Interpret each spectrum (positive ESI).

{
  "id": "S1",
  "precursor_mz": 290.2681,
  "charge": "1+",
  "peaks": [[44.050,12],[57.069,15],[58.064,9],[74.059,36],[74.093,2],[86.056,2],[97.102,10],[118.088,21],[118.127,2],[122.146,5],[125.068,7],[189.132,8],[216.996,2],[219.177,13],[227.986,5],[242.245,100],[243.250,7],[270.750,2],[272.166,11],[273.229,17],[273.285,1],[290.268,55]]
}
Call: Ion formula C16H36NO3+; adduct and structure open. This scan alone may not settle the call.

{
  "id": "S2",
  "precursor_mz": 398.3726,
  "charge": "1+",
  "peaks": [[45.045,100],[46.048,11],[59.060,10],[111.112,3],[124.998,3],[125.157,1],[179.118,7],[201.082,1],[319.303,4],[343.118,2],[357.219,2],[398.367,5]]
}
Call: Fragments with one fitting formula: 59.060 C2H7N2+. Candidate ion formulas, none certain: C23H48N3O2+ 0.47. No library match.

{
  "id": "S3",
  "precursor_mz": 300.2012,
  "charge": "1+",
  "peaks": [[45.034,100,"C2H5O+"],[89.059,91,"C4H9O2+ from *CCOCCO"],[89.090,2],[90.063,20],[91.055,11],[97.100,9],[115.053,5],[121.098,4],[133.085,78,"C6H13O3+ from *CCOCCOCCO"],[137.097,12],[192.175,29],[210.182,43],[238.174,9],[239.141,9],[282.282,10],[283.172,12]]
}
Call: Likely Hexaethylene glycol, OCCOCCOCCOCCOCCOCCO (C12H26O7, [M+NH4]+).
Possible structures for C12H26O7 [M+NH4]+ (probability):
  Hexaethylene glycol, OCCOCCOCCOCCOCCOCCO (86%)
  none of these (14%)

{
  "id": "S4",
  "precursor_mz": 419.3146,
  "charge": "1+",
  "peaks": [[41.039,13,"C3H5+"],[42.033,8],[43.054,26,"C3H7+"],[45.044,16],[57.070,67,"C4H9+"],[59.061,48],[59.091,2],[71.086,100,"C5H11+"],[84.873,11],[85.102,53,"C6H13+"],[99.042,4],[137.058,4],[147.965,3],[149.022,34],[153.025,5],[163.148,2],[188.086,15],[271.116,1],[303.128,4],[346.217,2]]
}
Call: Tentative composition C26H43O4+. This spectrum alone may not be enough to confirm it.

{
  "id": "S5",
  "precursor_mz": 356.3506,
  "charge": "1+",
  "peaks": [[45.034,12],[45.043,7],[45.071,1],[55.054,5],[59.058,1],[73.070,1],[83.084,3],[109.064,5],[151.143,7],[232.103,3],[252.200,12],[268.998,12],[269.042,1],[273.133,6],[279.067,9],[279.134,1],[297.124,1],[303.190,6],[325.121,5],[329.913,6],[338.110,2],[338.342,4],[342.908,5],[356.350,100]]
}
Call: Mass differences fit H2O to 338.342. Fragments with one fitting formula: 83.084 C6H11+, 55.054 C4H7+, 45.034 C2H5O+. No confident formula. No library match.

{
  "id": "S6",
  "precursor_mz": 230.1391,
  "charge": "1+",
  "peaks": [[42.034,8,"C2H4N+ (C10H12N4 lost)"],[59.061,1],[62.060,1],[82.065,11,"C5H8N+ (C7H8N4 lost)"],[100.110,1],[107.061,5,"C6H7N2+ (C6H9N3 lost)"],[124.087,26,"C6H10N3+ (C6H6N2 lost)"],[148.084,16],[149.078,1],[172.085,5],[185.128,1],[189.116,6],[190.091,1],[191.103,6],[230.140,100,"precursor"]]
}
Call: Tentative composition C12H16N5+. This spectrum alone may not be enough to confirm it.

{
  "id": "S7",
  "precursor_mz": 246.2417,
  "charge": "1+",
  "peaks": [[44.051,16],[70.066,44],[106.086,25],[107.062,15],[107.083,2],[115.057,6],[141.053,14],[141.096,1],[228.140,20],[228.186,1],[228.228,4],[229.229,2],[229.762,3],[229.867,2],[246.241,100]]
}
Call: Ion formula C14H32NO2+; adduct and structure open.

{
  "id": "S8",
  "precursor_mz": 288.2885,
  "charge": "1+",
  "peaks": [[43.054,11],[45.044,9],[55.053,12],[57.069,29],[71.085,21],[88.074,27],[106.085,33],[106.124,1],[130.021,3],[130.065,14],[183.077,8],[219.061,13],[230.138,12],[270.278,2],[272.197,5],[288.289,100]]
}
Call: Ion formula C17H38NO2+; adduct and structure open.

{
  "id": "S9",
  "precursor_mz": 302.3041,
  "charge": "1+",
  "peaks": [[45.044,5],[62.060,15,"C2H8NO+"],[88.075,16,"C4H10NO+"],[89.058,4],[97.062,1],[124.999,5],[127.072,10],[127.114,1],[156.023,2],[177.084,1],[181.119,3],[227.085,1],[245.042,4],[257.052,4],[284.293,6,"C18H38NO+ (H2O lost)"],[302.304,100,"precursor"]]
}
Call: C18H40NO2+; most likely C18H39NO2 as [M+H]+. No structure assigned.
Possible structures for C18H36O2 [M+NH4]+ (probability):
  stearic acid, CCCCCCCCCCCCCCCCCC(=O)O (13%)
  none of these (87%)

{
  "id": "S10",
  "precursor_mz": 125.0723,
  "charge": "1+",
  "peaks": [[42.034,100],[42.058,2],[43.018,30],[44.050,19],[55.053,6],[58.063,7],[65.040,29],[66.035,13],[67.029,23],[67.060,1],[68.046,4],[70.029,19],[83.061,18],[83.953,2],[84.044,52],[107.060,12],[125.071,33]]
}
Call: Fragments with one fitting formula: 84.044 C4H6NO+, 83.061 C4H7N2+, 70.029 C3H4NO+, 67.029 C3H3N2+, 66.035 C4H4N+, 44.050 C2H6N+, 43.018 C2H3O+, 42.034 C2H4N+. Commonly read as 84.044 (glutamate or glutamine fragment), though other structures fit. No confident formula. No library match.

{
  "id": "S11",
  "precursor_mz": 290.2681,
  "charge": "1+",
  "peaks": [[56.050,16,"C3H6N+"],[57.069,7,"C4H9+"],[58.064,11],[74.061,39,"C3H8NO+"],[74.093,1],[97.066,5,"C6H9O+ (C10H27NO2 lost)"],[118.086,8,"C5H12NO2+ (C11H24O lost)"],[122.083,27],[122.141,1],[123.079,8],[126.073,14],[145.101,8],[150.065,6],[153.055,16],[166.116,2],[206.138,2],[242.248,95,"C15H32NO+ (CH4O2 lost)"],[242.768,4],[243.171,2],[249.180,2],[270.121,3],[272.257,16,"C16H34NO2+ (H2O lost)"],[285.294,3],[288.360,8],[290.268,100,"precursor"]]
}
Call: [M+H]+ of C16H35NO3; a weak lead is N,N-bis(2-hydroxyethyl)dodecan-1-amine oxide, CCCCCCCCCCCC[N+]([O-])(CCO)CCO or something close to it. Likely class: Organonitrogen compounds.
Possible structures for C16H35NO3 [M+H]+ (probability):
  N,N-bis(2-hydroxyethyl)dodecan-1-amine oxide, CCCCCCCCCCCC[N+]([O-])(CCO)CCO (64%)
  none of these (36%)

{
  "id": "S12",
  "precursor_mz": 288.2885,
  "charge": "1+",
  "peaks": [[43.017,4,"C2H3O+"],[43.055,13,"C3H7+"],[57.071,6],[70.065,10,"C4H8N+"],[71.085,8,"C5H11+"],[85.102,6,"C6H13+"],[85.121,1],[89.079,2],[106.086,47,"C4H12NO2+ (C13H26 lost)"],[113.059,6],[135.943,1],[182.225,1],[227.192,4],[231.134,3],[244.258,4],[246.126,5],[246.900,1],[270.270,3],[288.289,100,"precursor"]]
}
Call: C17H38NO2+; most likely C17H37NO2 as [M+H]+. No structure assigned.
Possible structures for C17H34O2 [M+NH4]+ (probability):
  Methyl hexadecanoate, CCCCCCCCCCCCCCCC(=O)OC (19%)
  FA 17:0, CCCCCCCCCCCCCCCCC(=O)O (4%)
  none of these (77%)

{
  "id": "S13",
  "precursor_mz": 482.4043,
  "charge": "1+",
  "peaks": [[45.034,82,"C2H5O+"],[81.885,6],[87.043,18,"C4H7O2+"],[89.060,100],[99.044,7,"C5H7O2+"],[100.111,16],[123.039,9],[133.086,97],[153.088,5],[162.094,6],[177.110,41],[180.107,17],[181.159,29,"C12H21O+"],[192.139,3],[195.119,15],[209.151,12],[240.226,18],[240.285,6],[265.161,6],[283.176,83,"C12H27O7+ (C13H29N lost)"],[284.178,10],[284.295,8],[312.021,10],[386.312,14],[397.100,4],[407.227,8],[421.349,5,"C23H49O6+ (C2H7NO lost)"],[465.381,9,"C25H53O7+ (NH3 lost)"]]
}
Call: C25H56NO7+; most likely C25H52O7 as [M+NH4]+. No structure assigned. Likely class: Organooxygen compounds.
Possible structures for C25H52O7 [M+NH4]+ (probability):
  CCCCCCCCCCCCCOCCOCCOCCOCCOCCOCCO (12%)
  CCCCCCCCCCCC(C)OCCOCCOCCOCCOCCOCCO (in silico) (7%)
  none of these (81%)

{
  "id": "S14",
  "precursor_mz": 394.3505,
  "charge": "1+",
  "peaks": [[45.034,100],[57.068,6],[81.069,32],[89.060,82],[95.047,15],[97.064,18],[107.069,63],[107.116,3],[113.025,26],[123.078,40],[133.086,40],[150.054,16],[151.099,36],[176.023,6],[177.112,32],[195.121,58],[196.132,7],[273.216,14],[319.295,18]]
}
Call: Fragments with one fitting formula: 133.086 C6H13O3+, 89.060 C4H9O2+, 81.069 C6H9+, 45.034 C2H5O+. Commonly read as 133.086 (polyethylene glycol unit), 89.060 (polyethylene glycol unit), though other structures fit. No confident formula. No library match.

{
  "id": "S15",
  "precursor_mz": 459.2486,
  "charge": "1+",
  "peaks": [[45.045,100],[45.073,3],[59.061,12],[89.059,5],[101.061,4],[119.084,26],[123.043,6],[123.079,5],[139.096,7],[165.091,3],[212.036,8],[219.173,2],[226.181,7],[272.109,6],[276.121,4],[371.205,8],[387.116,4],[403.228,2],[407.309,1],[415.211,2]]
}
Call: Fragments with one fitting formula: 89.059 C4H9O2+, 59.061 C2H7N2+. No confident formula. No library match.

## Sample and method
Organism: Homo sapiens
Mass spectrometer: 6545 Q-TOF LC/MS
Title: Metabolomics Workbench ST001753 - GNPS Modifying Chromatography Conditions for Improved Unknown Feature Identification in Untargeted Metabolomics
Tags: GNPS
